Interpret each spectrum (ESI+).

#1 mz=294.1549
157.0497 ... 100.00 = C7H9O4+
203.0915 ... 25.85 = C9H15O5+ (loss of C3H9NO2)
101.0602 ... 10.54 = C5H9O2+
What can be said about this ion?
[M+NH4]+ of C12H20O7; probably Triethyl citrate, CCOC(=O)CC(O)(CC(=O)OCC)C(=O)OCC or a near isomer. Likely class: Carboxylic acids and derivatives. Confidence 0.88. Retention time: 79 s.
Candidates for C12H20O7 [M+NH4]+, with the chance of each: Triethyl citrate, CCOC(=O)CC(O)(CC(=O)OCC)C(=O)OCC 43%; other 57%

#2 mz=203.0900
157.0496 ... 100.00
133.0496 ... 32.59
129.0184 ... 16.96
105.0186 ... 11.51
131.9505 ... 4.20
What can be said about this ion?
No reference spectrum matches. No formula scored well. Mass differences fit C2H6O to 157.0496. By mass alone: 105.0186 C3H5O4+. Retention time: 14 s.

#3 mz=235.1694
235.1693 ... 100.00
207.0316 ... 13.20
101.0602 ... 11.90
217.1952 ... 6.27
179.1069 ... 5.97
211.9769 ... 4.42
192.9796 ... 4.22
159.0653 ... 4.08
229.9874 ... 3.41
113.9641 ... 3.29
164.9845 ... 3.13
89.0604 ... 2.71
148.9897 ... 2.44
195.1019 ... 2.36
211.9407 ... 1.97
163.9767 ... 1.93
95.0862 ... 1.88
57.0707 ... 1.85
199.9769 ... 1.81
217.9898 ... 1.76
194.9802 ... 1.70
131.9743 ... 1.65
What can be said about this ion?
Likely formula C15H22O2 ([M+H]+, ion C15H23O2+). Retention time: 7 s.

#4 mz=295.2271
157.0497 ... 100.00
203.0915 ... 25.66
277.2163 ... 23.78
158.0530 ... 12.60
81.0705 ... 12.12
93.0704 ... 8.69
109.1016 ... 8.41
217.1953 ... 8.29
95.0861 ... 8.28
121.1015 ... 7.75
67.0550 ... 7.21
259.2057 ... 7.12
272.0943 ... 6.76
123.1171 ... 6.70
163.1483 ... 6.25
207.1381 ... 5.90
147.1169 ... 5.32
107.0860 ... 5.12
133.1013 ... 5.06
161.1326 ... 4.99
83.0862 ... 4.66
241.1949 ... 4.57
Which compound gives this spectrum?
Ion formula C18H31O3+; adduct and structure open. Some main peaks are unassigned, so the spectrum may be mixed. Retention time: 17 s.

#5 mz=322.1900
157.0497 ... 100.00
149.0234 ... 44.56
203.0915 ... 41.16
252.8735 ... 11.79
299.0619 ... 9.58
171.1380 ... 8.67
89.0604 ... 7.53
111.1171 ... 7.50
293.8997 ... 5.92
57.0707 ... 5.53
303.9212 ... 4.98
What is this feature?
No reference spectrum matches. No formula scored well. By mass alone: 111.1171 C8H15+, 89.0604 C4H9O2+, 57.0707 C4H9+. Retention time: 21 s.

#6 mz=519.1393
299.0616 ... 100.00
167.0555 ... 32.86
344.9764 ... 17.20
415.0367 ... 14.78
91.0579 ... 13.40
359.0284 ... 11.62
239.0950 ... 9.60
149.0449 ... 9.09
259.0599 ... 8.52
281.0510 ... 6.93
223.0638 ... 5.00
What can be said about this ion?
Reads as siloxane background ion. Confidence 0.95. Retention time: 10 s.

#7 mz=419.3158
149.0234 ... 100.00 = C8H5O3+
71.0863 ... 92.14 = C5H11+
85.1018 ... 65.38 = C6H13+
57.0708 ... 24.01 = C4H9+
167.0341 ... 7.70 = C8H7O4+
Annotation?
Likely formula C26H42O4 ([M+H]+, ion C26H43O4+). Likely class: Benzene and substituted derivatives. Confidence 0.99. Retention time: 59 s.
Candidates for C26H42O4 [M+H]+, with the chance of each: Diisononyl phthalate, CC(C)CCCCCCOC(=O)c1ccccc1C(=O)OCCCCCCC(C)C 30%; Bis(3,5,5-trimethylhexyl) phthalate, CC(CCOC(=O)c1ccccc1C(=O)OCCC(C)CC(C)(C)C)CC(C)(C)C 5%; bis(2,4-dimethylheptyl) benzene-1,2-dicarboxylate, CCCC(C)CC(C)COC(=O)c1ccccc1C(=O)OCC(C)CC(C)CCC 3%; other 62%

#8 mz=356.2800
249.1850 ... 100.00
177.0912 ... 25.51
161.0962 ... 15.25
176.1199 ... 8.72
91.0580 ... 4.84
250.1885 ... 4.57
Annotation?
Likely formula C20H34O4 ([M+NH4]+, ion C20H38NO4+). Some main peaks are unassigned, so the spectrum may be mixed. Retention time: 78 s.

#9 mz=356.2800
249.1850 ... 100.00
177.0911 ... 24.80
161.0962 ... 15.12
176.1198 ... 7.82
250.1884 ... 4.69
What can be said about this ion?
Likely formula C20H34O4 ([M+NH4]+, ion C20H38NO4+). Some main peaks are unassigned, so the spectrum may be mixed. Retention time: 6 s.

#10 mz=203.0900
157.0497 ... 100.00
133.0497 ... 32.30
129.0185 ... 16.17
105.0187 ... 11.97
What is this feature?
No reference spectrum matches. No formula scored well. Mass differences fit C2H6O to 157.0497. By mass alone: 105.0187 C3H5O4+. Retention time: 76 s.

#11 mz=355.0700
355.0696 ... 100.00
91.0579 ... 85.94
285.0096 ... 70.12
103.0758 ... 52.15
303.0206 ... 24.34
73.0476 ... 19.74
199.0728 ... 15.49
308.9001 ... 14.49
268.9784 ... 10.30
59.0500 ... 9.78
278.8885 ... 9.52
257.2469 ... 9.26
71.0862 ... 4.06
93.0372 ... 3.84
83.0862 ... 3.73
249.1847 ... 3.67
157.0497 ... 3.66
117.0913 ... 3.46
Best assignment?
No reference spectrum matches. No formula scored well. By mass alone: 103.0758 C5H11O2+, 59.0500 C3H7O+. Retention time: 54 s.

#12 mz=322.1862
157.0496 ... 100.00 = C7H9O4+
203.0915 ... 44.14 = C9H15O5+
149.0234 ... 36.28 = C8H5O3+
252.8728 ... 15.14
299.0614 ... 9.02
151.0964 ... 8.11 = C6H15O4+
303.9206 ... 7.58
276.8726 ... 7.46
171.1379 ... 7.40 = C10H19O2+
111.1172 ... 6.98 = C8H15+
89.0603 ... 6.26 = C4H9O2+
293.8993 ... 6.25
69.0706 ... 5.52 = C5H9+
248.9368 ... 5.16
100.1125 ... 4.93
280.9050 ... 4.69
Identity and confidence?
Likely formula C14H24O7 ([M+NH4]+, ion C14H28NO7+). Confidence 0.87. Retention time: 4 s.
Candidates for C14H24O7 [M+NH4]+, with the chance of each: CCCCOC(=O)CC(O)(CC(=O)OCC)C(=O)OCC 8%; triethyl 2-ethoxypropane-1,2,3-tricarboxylate, CCOC(=O)CC(CC(=O)OCC)(OCC)C(=O)OCC 7%; diethyl 2-(diethoxymethyl)-3-formylbutanedioate, CCOC(=O)C(C=O)C(C(=O)OCC)C(OCC)OCC 5%; other 80%

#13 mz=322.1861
157.0496 ... 100.00 = C7H9O4+
203.0914 ... 46.85 = C9H15O5+
149.0234 ... 46.24 = C8H5O3+
171.1382 ... 11.41 = C10H19O2+
252.8725 ... 8.17
89.0603 ... 7.02 = C4H9O2+
111.1172 ... 6.70 = C8H15+
299.0619 ... 6.65
303.9214 ... 5.51
151.0968 ... 4.83 = C6H15O4+
293.8996 ... 4.55
71.0863 ... 4.35 = C5H11+
What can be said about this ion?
Likely formula C14H24O7 ([M+NH4]+, ion C14H28NO7+). Confidence 0.88. Retention time: 52 s.
Candidates for C14H24O7 [M+NH4]+, with the chance of each: CCCCOC(=O)CC(O)(CC(=O)OCC)C(=O)OCC 8%; triethyl 2-ethoxypropane-1,2,3-tricarboxylate, CCOC(=O)CC(CC(=O)OCC)(OCC)C(=O)OCC 7%; diethyl 2-(diethoxymethyl)-3-formylbutanedioate, CCOC(=O)C(C=O)C(C(=O)OCC)C(OCC)OCC 5%; other 80%

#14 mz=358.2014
115.0393 ... 100.00 = C5H7O3+
91.0548 ... 86.67 = C7H7+
250.1882 ... 80.03
149.0234 ... 70.75 = C8H5O3+
133.0497 ... 34.20 = C5H9O4+
249.1848 ... 26.93 = C16H25O2+
87.0446 ... 15.49 = C4H7O2+
71.0863 ... 14.26 = C5H11+
177.0912 ... 13.11 = C11H13O2+
178.0942 ... 12.14
161.0961 ... 11.86 = C11H13O+
162.0995 ... 10.57
205.0864 ... 10.04 = C12H13O3+
57.0707 ... 9.27 = C4H9+
251.1911 ... 8.36
213.1847 ... 7.47
177.1231 ... 7.42
116.0425 ... 6.81
283.2630 ... 6.22
198.0338 ... 4.71
247.0627 ... 4.42
271.0985 ... 4.26 = C16H15O4+ (loss of C5H13N)
Best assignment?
Likely formula C21H24O4 ([M+NH4]+, ion C21H28NO4+). Confidence 0.86. Retention time: 53 s.

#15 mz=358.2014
250.1884 ... 100.00
91.0548 ... 90.38 = C7H7+
115.0394 ... 82.08 = C5H7O3+
149.0235 ... 80.52 = C8H5O3+
249.1849 ... 31.37 = C16H25O2+
133.0497 ... 25.61 = C5H9O4+
178.0944 ... 20.42
177.0911 ... 14.50 = C11H13O2+
162.0994 ... 14.45
251.1913 ... 14.29
71.0863 ... 12.93 = C5H11+
87.0447 ... 12.18 = C4H7O2+
161.0963 ... 10.64 = C11H13O+
205.0863 ... 8.56 = C12H13O3+
274.0523 ... 7.34
198.0341 ... 7.04
57.0708 ... 6.95 = C4H9+
317.1037 ... 6.51
177.1229 ... 6.32
247.0629 ... 5.93
213.1850 ... 4.80
116.0427 ... 4.68
Best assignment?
Likely formula C21H24O4 ([M+NH4]+, ion C21H28NO4+). Confidence 0.86. Retention time: 5 s.

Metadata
Source: Aspergillus nidulans
Acquired on: Q Exactive
Preparation in this study: Organic solvent extracts of fungal cultures analysed by LC-MS/MS on a Q Exactive.
Extract: organic solvent extract
Strain: FGSC A4
Genotype: rpdA knockdown
Dataset: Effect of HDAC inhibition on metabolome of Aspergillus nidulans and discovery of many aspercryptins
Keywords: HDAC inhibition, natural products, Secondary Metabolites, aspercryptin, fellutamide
